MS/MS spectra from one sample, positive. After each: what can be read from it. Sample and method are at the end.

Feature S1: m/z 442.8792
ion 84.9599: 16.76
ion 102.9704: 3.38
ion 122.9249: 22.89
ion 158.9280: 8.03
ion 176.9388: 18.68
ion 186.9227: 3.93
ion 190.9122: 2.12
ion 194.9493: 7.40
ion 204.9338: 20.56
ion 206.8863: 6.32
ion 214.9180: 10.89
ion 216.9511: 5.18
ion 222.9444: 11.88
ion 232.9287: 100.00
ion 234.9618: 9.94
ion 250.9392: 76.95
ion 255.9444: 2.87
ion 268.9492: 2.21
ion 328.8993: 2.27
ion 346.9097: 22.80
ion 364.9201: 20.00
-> Reads as inorganic or metal-containing ion. Confidence 0.80. tR 0.9 min.

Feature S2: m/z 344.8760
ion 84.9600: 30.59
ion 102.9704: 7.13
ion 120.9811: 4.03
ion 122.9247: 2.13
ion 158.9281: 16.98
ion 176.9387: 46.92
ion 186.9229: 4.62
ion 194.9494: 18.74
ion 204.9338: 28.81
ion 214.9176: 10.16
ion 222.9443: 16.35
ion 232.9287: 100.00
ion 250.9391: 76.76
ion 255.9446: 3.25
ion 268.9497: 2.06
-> Reads as inorganic or metal-containing ion. Confidence 0.80. tR 0.9 min.

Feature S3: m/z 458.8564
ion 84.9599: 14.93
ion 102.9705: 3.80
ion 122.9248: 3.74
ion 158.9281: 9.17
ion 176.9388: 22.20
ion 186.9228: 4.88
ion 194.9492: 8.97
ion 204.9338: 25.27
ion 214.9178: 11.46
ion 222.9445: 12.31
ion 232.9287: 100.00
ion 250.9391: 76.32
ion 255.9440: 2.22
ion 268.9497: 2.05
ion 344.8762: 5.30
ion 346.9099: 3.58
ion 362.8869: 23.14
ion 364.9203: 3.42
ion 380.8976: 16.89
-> Reads as inorganic or metal-containing ion. Confidence 0.80. tR 0.9 min.

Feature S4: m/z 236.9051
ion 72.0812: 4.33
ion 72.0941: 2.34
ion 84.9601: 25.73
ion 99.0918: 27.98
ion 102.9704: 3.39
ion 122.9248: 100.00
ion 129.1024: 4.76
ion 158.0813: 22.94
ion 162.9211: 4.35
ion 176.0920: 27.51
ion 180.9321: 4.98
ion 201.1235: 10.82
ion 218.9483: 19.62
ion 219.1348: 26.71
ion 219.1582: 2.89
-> Reads as inorganic or metal-containing ion. This scan alone may not settle the call. Confidence 0.78. tR 0.9 min.

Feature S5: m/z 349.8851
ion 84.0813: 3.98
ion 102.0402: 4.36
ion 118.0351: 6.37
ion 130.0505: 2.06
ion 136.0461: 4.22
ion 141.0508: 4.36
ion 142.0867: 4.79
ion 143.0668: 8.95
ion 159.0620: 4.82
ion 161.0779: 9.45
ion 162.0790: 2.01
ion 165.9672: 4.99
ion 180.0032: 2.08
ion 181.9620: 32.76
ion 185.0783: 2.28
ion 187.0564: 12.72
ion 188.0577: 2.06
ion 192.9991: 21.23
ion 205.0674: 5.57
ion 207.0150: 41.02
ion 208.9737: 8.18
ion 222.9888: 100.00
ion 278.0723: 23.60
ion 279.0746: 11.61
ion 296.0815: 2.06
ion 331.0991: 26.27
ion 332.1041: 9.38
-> Reads as inorganic or metal-containing ion. This scan alone may not settle the call. Confidence 0.77. tR 1.1 min.

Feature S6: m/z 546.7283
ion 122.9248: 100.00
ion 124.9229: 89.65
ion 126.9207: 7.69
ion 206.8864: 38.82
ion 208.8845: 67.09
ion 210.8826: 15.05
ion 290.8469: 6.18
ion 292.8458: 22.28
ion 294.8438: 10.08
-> Reads as inorganic or metal-containing ion. Confidence 0.80. tR 1.0 min.

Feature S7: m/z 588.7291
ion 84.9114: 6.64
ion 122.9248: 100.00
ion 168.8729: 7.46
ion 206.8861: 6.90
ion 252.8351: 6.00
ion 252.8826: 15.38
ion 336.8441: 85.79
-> Reads as inorganic or metal-containing ion. Confidence 0.80. tR 1.0 min.

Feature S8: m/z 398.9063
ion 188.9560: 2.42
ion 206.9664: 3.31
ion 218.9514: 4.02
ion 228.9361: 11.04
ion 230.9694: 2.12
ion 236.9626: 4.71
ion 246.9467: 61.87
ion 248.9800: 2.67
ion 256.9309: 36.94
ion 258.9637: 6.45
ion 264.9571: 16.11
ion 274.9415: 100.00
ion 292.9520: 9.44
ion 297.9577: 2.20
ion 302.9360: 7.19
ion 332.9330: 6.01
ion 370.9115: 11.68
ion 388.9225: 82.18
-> Reads as inorganic or metal-containing ion. Confidence 0.80. tR 0.9 min.

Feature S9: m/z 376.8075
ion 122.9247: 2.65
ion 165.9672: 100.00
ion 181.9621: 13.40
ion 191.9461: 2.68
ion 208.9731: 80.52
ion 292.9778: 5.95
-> Reads as inorganic or metal-containing ion. Confidence 0.65. tR 1.0 min.

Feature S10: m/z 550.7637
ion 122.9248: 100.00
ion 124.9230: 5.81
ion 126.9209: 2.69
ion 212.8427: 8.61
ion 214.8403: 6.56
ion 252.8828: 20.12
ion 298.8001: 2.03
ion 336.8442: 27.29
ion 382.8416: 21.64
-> Reads as inorganic or metal-containing ion. Confidence 0.80. tR 0.9 min.

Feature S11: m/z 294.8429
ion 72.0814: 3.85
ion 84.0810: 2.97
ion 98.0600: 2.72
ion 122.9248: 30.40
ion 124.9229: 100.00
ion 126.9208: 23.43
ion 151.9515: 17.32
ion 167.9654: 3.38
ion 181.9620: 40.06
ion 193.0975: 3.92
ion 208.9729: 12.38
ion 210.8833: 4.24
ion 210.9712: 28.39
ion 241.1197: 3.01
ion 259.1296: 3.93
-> Reads as inorganic or metal-containing ion. Confidence 0.80. tR 1.0 min.

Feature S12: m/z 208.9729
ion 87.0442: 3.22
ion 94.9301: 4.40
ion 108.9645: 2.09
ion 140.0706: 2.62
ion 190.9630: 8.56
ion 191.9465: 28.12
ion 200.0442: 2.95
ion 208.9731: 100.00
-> Reads as inorganic or metal-containing ion. Confidence 0.80. tR 1.1 min.

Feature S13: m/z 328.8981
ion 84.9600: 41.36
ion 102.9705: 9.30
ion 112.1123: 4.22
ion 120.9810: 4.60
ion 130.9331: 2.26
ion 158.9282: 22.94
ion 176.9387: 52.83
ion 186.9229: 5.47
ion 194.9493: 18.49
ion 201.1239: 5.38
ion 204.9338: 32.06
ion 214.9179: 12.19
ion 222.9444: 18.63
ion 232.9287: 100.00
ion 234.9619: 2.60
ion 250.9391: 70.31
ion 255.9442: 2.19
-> Reads as inorganic or metal-containing ion. Confidence 0.80. tR 0.9 min.

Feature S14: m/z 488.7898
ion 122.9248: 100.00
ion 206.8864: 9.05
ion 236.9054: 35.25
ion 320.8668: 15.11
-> Reads as inorganic or metal-containing ion. Confidence 0.80. tR 0.9 min.

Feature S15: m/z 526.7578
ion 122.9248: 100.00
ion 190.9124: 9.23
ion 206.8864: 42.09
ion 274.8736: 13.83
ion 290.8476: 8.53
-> Reads as inorganic or metal-containing ion. Confidence 0.80. tR 1.0 min.

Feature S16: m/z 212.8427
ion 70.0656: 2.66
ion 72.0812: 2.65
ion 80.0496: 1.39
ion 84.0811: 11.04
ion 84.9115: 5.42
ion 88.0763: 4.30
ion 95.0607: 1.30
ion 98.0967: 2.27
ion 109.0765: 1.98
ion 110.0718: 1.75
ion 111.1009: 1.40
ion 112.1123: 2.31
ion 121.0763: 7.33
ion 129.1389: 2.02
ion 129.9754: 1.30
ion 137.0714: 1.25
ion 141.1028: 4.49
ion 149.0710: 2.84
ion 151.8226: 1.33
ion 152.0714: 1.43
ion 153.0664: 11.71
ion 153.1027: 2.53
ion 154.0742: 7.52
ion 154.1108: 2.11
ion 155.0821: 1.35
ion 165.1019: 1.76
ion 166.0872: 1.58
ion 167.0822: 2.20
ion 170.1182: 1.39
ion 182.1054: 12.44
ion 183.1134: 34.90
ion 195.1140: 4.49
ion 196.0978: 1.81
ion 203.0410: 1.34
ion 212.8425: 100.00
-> No formula scored well. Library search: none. tR 1.0 min.

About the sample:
Study organism: Solanum lycopersicum
MS platform: Q Exactive
Preparation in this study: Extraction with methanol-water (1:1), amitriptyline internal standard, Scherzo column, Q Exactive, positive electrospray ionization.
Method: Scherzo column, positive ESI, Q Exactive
Material: soil
Extract: methanol-water (1:1)
Dataset: Tomato Endophyte Positive Mode
Keywords: Tomato, Endophyte
